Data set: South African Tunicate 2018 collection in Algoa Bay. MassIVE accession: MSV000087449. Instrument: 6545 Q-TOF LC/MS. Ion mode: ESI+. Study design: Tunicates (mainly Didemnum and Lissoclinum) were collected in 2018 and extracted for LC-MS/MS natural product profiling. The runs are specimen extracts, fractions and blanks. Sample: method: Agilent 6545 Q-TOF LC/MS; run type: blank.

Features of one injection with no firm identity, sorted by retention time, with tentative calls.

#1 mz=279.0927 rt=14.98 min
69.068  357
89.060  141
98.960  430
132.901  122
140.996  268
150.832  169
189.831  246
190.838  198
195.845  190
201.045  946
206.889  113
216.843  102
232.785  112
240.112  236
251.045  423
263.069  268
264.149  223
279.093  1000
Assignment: Tentative composition C18H16OP+. Much of the strong signal is not assigned to this ion.

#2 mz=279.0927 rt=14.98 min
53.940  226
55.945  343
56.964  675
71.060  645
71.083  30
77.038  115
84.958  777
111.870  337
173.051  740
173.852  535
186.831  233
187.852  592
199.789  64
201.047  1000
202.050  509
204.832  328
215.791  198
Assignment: [M+H]+ of C18H15OP; best candidate, uncertain: Triphenylphosphine oxide, O=P(c1ccccc1)(c1ccccc1)c1ccccc1. Much of the strong signal is not assigned to this ion.

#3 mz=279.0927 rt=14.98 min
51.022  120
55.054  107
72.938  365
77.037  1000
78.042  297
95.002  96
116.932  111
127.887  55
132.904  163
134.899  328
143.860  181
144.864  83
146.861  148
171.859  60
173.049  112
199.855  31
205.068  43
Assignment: The ion is C18H16OP+. This scan alone may not settle the call. Much of the strong signal is not assigned to this ion.

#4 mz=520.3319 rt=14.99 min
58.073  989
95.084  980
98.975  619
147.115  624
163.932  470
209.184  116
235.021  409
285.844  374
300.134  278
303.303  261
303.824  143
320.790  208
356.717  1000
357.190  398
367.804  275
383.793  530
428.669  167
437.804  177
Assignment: The ion is C22H50NO12+. This scan alone may not settle the call. Much of the strong signal is not assigned to this ion.

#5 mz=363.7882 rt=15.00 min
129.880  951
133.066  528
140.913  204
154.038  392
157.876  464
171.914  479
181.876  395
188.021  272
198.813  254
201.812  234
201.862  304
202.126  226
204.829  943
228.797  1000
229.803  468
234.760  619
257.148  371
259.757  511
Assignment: Reads as inorganic or metal-containing ion. Estimated probability 0.65.

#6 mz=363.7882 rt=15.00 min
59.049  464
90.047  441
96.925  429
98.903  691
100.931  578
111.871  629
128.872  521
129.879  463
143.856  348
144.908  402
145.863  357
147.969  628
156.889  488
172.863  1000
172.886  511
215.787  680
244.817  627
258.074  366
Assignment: Reads as inorganic or metal-containing ion. Estimated probability 0.65.

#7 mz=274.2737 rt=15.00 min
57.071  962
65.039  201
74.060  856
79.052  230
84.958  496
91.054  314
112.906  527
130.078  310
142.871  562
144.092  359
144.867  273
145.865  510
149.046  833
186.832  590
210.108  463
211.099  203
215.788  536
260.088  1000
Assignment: Tentative composition C16H36NO2+. Much of the strong signal is not assigned to this ion.

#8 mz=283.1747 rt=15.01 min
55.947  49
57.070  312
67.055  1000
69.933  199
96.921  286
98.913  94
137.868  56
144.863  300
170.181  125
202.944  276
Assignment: Small ions: 67.055 C5H7+, 57.070 C4H9+. Formula: undetermined. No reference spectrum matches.
